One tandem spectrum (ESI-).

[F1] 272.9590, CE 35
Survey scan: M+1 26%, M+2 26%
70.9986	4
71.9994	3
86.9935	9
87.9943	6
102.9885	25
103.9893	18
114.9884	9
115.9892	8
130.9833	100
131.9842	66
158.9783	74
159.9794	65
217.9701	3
Likely inorganic or metal-containing ion. RT 47 s.

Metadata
Species: Homo sapiens
Instrument: Thermo Orbitrap Fusion Lumos Tribrid
Study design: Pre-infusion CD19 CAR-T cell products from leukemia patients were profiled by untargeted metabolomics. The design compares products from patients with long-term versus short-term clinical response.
Sample: method: reversed-phase negative mode; material: pre-infusion CD19 CAR-T cells; clinical group: leukemia; sample source: CAR-T cells; outcome: Long term responders
Study: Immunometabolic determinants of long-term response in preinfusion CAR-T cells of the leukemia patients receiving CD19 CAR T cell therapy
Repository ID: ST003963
